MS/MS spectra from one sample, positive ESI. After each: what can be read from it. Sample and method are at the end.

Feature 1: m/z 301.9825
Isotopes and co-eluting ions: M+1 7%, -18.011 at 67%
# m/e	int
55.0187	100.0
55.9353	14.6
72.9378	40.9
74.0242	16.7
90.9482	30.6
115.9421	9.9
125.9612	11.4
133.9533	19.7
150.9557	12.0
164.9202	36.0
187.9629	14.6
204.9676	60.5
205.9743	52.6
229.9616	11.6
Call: Reads as inorganic or metal-containing ion. RT 1.1 min. Energy setting: 55.

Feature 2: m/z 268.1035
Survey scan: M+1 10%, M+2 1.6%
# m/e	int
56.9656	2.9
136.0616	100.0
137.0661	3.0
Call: Tentatively Adenosine, Nc1ncnc2c1ncn2C1OC(CO)C(O)C1O (C10H13N5O4, [M+H]+). RT 1.1 min. Energy setting: 55.
Annotated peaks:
136.0616 = C5H6N5+
Ranked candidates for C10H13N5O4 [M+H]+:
Adenosine, Nc1ncnc2c1ncn2C1OC(CO)C(O)C1O 52%
5-[(6-aminopurin-9-yl)methyl]oxolane-2,3,4-triol, Nc1ncnc2c1ncn2CC1OC(O)C(O)C1O 4%
other 44%

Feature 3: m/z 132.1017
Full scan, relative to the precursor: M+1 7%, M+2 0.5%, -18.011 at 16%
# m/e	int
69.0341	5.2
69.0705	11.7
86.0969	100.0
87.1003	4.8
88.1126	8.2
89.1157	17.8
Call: [M+H]+ of C6H13NO2; a weak lead is Leucine, CC(C)CC(N)C(=O)O or something close to it. RT 1.1 min. Energy setting: 55.
Annotated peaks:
69.0341 = C4H5O+ (loss of C2H9NO)
69.0705 = C5H9+ (loss of CH5NO2)
86.0969 = C5H12N+ (loss of CH2O2)
88.1126 = C5H14N+ (loss of CO2)
Ranked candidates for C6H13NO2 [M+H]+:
Leucine, CC(C)CC(N)C(=O)O 59%
Isoleucine, CCC(C)C(N)C(=O)O 5%
other 36%

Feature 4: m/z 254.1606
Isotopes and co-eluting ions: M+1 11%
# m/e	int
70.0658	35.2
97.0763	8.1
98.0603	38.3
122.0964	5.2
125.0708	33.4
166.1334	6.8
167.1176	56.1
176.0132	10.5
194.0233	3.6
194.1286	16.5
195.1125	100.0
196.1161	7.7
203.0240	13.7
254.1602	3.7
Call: [M+H]+ of C11H19N5O2; a weak lead is Verpacamide A, NC(N)=NCCCC1NC(=O)C2CCCN2C1=O or something close to it. RT 1.1 min. Energy setting: 55.
Annotated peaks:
70.0658 = C4H8N+
97.0763 = C5H9N2+
98.0603 = C5H8NO+
122.0964 = C8H12N+
125.0708 = C6H9N2O+
166.1334 = C9H16N3+ (loss of C2H4N2O2)
167.1176 = C9H15N2O+ (loss of C2H5N3O)
194.1286 = C10H16N3O+ (loss of CH4N2O)
195.1125 = C10H15N2O2+ (loss of CH5N3)
254.1602 = precursor
Ranked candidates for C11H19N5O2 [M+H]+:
Verpacamide A, NC(N)=NCCCC1NC(=O)C2CCCN2C1=O 65%
other 35%

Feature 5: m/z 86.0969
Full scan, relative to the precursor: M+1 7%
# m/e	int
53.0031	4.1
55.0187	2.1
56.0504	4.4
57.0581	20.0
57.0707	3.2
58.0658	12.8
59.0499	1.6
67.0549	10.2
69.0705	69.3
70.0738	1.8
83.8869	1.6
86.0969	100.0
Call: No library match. No formula scored well. Mass differences fit NH3 to 69.0705, C2H4 to 58.0658. RT 1.1 min. Energy setting: 55.

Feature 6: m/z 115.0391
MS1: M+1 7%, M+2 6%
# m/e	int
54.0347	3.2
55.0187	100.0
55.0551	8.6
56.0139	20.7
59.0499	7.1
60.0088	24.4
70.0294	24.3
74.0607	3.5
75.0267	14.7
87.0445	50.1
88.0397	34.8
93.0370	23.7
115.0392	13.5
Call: Best ion formula, uncertain: C5H7O3+. This scan alone may not settle the call. RT 1.1 min. Energy setting: 55.
Annotated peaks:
55.0187 = C3H3O+ (loss of C2H4O2)
59.0499 = C3H7O+ (loss of C2O2)
87.0445 = C4H7O2+ (loss of CO)
115.0392 = precursor
Ranked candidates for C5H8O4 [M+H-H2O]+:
4-Methoxy-4-oxobutanoic acid, COC(=O)CCC(=O)O 13%
Glutaric acid, O=C(O)CCCC(=O)O 4%
other 83%

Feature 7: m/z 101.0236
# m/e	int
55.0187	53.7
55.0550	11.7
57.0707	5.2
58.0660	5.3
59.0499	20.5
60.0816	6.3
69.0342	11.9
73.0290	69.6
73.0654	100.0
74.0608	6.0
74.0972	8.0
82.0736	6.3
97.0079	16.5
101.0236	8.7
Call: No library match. No formula scored well. Mass differences fit CO to 73.0290, CH2O2 to 55.0187. The spectrum may be mixed. RT 1.2 min. Energy setting: 55.

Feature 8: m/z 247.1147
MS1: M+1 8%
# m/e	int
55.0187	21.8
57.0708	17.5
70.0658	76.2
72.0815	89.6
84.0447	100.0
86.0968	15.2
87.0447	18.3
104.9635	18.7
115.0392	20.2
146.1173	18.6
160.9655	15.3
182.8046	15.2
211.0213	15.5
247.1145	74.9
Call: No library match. No formula scored well. RT 1.2 min. Energy setting: 55.

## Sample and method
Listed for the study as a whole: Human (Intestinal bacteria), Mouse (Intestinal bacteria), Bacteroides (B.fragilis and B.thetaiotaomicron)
MS platform: Thermo Q-Exactive HF
Preparation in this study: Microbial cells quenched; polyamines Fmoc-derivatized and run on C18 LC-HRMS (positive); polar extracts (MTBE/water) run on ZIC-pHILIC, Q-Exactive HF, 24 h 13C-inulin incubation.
Run details: method: Fmoc-derivatization-LC-HRMS; treatment: 13C-labelled inulin tracer; material: microbial cells; time: 24 h; sample source: mouse feces
Title: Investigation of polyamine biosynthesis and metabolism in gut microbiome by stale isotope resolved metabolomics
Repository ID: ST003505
